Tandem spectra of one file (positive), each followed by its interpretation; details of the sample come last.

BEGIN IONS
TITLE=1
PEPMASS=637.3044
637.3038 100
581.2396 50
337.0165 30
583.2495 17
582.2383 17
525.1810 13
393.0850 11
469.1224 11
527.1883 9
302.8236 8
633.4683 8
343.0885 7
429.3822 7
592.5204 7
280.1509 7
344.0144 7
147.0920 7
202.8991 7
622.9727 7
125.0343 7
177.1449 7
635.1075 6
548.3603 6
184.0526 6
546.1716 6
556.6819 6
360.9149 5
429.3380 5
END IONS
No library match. No confident formula. Precursor loses C4H8 to 581.2396. Fragments with one fitting formula: 147.0920 C9H11N2+, 125.0343 C5H5N2O2+. Observed at 7.2 min.

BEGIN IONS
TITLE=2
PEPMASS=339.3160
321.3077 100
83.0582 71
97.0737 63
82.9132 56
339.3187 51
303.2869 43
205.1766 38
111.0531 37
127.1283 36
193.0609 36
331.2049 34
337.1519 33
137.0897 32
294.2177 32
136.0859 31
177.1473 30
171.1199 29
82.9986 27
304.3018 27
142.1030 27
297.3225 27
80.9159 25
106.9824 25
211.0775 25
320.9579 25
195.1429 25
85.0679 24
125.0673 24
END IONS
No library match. No confident formula. Observed at 7.4 min.

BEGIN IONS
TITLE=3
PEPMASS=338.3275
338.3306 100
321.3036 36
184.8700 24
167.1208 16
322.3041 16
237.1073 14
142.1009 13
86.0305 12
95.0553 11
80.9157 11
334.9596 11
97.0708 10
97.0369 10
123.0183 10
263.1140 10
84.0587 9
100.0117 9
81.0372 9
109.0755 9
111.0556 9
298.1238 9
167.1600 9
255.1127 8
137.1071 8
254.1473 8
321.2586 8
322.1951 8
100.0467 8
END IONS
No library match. No confident formula. Fragments with one fitting formula: 137.1071 C8H13N2+, 123.0183 C5H3N2O2+, 111.0556 C5H7N2O+, 109.0755 C6H9N2+. Observed at 7.6 min.

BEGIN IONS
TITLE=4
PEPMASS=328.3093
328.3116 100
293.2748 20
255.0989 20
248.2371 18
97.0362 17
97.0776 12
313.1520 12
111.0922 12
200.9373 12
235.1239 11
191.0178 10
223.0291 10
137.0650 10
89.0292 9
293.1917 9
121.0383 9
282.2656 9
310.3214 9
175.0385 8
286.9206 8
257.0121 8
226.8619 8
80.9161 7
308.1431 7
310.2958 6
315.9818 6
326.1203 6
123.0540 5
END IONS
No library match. No confident formula. Precursor loses C2H6O to 282.2656. Fragments with one fitting formula: 111.0922 C6H11N2+. Observed at 7.7 min.

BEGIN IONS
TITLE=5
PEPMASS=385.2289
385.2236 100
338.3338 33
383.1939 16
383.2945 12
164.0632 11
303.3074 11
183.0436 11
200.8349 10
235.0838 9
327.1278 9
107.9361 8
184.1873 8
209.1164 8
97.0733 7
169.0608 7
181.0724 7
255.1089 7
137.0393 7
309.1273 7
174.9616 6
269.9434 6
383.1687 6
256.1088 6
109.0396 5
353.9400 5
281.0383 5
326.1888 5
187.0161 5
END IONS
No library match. No confident formula. Fragments with one fitting formula: 169.0608 C7H9N2O3+, 109.0396 C5H5N2O+. Observed at 7.7 min.

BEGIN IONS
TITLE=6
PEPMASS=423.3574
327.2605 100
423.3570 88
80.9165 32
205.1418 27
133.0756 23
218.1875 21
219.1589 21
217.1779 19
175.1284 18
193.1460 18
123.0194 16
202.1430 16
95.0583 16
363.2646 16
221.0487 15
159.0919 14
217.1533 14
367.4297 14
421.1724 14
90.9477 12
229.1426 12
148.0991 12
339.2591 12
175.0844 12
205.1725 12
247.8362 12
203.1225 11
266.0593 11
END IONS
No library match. No confident formula. Fragments with one fitting formula: 159.0919 C10H11N2+, 133.0756 C8H9N2+. Observed at 8.2 min.

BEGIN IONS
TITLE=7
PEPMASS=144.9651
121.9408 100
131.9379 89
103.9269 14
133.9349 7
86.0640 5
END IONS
Reads as inorganic or metal-containing ion. Observed at 8.3 min.

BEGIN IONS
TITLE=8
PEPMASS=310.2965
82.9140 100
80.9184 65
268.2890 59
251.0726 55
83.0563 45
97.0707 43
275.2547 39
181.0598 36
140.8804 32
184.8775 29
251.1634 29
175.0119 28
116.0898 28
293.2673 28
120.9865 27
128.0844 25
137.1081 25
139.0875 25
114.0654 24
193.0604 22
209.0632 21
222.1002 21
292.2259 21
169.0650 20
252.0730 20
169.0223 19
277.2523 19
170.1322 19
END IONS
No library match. No confident formula. Precursor loses NH3 to 293.2673. Fragments with one fitting formula: 137.1081 C8H13N2+. Observed at 9.1 min.

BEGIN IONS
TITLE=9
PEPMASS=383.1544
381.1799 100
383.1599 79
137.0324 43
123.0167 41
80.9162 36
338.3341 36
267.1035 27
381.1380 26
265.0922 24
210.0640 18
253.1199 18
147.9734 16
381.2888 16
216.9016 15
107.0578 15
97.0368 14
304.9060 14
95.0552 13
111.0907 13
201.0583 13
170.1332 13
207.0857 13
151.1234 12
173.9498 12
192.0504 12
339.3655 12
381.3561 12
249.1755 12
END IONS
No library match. No confident formula. Fragments with one fitting formula: 151.1234 C9H15N2+. Observed at 9.2 min.

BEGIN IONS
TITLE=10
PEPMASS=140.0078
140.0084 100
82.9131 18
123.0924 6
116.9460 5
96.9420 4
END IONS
Reads as inorganic or metal-containing ion. Observed at 9.2 min.

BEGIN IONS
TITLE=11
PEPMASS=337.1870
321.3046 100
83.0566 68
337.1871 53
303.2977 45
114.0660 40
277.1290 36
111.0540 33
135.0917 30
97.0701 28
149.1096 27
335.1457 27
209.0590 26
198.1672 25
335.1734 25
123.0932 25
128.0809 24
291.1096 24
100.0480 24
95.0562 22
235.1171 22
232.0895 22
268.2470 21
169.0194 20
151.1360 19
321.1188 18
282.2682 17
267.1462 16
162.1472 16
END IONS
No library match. No confident formula. Fragments with one fitting formula: 135.0917 C8H11N2+, 114.0660 C4H8N3O+. Observed at 9.6 min.

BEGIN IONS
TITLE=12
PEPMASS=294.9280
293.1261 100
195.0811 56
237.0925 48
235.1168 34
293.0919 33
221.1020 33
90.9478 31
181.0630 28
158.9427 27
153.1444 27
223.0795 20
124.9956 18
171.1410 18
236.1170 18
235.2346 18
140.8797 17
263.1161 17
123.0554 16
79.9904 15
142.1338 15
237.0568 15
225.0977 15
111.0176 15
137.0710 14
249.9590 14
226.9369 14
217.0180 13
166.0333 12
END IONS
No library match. No confident formula. Observed at 9.8 min.

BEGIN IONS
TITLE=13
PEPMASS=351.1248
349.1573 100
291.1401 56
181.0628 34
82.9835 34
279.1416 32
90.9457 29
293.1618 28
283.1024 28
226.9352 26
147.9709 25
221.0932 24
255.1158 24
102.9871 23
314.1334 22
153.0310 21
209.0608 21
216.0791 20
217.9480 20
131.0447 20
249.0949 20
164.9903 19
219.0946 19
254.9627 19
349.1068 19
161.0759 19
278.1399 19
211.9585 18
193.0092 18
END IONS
Ion formula probably C21H19O5+. Observed at 9.8 min.

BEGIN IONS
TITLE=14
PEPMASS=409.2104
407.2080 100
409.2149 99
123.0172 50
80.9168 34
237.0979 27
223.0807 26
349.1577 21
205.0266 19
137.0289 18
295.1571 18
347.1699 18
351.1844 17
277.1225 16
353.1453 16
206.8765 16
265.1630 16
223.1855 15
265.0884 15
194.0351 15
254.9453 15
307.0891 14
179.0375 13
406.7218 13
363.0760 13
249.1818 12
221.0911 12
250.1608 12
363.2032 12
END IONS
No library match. No confident formula. Precursor loses CH2O2 to 363.2032, C4H8 to 353.1453. Observed at 9.9 min.

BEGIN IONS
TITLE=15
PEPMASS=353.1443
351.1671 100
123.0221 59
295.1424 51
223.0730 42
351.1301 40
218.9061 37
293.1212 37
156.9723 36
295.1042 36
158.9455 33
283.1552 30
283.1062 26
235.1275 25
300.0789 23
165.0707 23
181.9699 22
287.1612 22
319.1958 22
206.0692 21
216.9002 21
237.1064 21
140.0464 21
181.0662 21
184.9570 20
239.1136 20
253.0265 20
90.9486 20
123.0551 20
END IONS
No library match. No confident formula. Precursor loses C2H4O2 to 293.1212. Observed at 9.9 min.

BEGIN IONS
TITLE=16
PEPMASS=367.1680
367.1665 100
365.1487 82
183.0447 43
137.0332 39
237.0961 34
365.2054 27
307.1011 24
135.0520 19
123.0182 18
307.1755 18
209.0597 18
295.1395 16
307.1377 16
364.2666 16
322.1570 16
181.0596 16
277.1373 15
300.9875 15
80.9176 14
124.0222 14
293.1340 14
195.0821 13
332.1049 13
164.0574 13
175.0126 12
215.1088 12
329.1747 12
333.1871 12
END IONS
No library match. No confident formula. Fragments with one fitting formula: 123.0182 C5H3N2O2+. Observed at 10.4 min.

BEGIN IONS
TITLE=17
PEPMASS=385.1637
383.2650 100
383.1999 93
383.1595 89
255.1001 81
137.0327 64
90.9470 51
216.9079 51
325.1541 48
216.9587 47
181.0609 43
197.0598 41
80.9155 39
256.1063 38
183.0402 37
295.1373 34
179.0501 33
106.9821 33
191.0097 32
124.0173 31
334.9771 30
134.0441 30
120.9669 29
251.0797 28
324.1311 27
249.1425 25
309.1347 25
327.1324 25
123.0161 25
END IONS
Ion formula probably C20H26NaO6+. Observed at 10.4 min.

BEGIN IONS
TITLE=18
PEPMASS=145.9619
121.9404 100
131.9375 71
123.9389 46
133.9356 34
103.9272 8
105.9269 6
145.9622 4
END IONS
Reads as inorganic or metal-containing ion. Observed at 10.4 min.

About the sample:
Mass spectrometer: maXis
This injection: run type: blank
Dataset: 20200205 FecalKit LCMS Evaluation
Repository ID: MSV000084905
